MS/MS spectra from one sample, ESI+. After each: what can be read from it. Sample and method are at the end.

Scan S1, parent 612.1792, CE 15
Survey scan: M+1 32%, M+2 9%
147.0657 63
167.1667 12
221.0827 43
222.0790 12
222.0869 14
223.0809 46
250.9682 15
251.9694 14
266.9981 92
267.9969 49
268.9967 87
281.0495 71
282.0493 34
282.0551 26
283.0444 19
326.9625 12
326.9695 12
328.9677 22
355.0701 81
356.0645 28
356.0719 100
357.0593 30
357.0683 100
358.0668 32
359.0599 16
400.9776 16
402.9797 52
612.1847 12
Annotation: Fragments with one fitting formula: 147.0657 C6H11O4+. No formula scored well. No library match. Eluted at 1062 s.

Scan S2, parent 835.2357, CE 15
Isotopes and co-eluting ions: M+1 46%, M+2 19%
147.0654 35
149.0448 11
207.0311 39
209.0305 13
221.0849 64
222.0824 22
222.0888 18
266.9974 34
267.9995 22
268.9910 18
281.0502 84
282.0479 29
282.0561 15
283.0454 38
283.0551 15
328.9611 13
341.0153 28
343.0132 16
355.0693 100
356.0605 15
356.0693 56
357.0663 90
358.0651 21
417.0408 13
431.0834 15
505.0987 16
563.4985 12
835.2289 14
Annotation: Fragments with one fitting formula: 149.0448 C5H9O5+, 147.0654 C6H11O4+. No formula scored well. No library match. Eluted at 1076 s.

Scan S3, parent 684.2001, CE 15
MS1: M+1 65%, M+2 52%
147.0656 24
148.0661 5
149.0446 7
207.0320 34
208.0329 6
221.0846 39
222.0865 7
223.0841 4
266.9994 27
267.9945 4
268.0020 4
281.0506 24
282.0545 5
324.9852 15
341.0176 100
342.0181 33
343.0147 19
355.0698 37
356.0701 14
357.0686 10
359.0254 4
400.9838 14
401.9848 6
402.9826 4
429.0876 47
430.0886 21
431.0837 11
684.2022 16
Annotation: Fragments with one fitting formula: 149.0446 C5H9O5+, 147.0656 C6H11O4+. No formula scored well. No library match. Eluted at 1098 s.

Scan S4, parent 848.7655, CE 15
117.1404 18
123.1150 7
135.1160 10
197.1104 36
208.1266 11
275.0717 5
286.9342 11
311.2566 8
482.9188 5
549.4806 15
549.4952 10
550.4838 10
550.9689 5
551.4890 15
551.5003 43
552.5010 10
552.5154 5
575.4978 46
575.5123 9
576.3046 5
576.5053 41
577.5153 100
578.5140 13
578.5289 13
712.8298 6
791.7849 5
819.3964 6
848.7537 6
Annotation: The ion is C53H102NO6+. A better scan would help confirm this. The spectrum may be mixed. Eluted at 1137 s.

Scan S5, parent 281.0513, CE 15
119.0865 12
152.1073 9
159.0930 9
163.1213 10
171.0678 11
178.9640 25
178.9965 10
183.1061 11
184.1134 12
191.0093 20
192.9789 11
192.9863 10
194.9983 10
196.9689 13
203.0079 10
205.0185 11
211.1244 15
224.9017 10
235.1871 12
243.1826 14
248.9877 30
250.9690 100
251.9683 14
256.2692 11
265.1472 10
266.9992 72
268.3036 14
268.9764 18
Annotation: No formula scored well. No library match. Eluted at 1177 s.

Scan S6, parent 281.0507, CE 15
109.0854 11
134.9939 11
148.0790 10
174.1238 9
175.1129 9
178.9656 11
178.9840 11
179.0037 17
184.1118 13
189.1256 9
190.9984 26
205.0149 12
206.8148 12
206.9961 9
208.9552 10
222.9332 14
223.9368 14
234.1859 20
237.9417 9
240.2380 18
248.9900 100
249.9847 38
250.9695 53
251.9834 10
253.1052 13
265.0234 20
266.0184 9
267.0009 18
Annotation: Neutral losses: C6H10O4 to 134.9939. No formula scored well. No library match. Eluted at 1355 s.

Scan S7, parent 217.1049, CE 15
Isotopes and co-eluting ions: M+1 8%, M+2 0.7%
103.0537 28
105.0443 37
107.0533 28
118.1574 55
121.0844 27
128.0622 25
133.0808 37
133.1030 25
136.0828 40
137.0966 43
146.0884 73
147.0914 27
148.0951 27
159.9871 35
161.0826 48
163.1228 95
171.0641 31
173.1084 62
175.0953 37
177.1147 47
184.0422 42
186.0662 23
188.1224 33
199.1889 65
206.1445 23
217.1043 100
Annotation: Neutral losses: C2H2O to 175.0953, C2H6O to 171.0641. Fragments with one fitting formula: 105.0443 C6H5N2+. No formula scored well. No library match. Eluted at 1412 s.

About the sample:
Acquired on: Waters SYNAPT G2-S
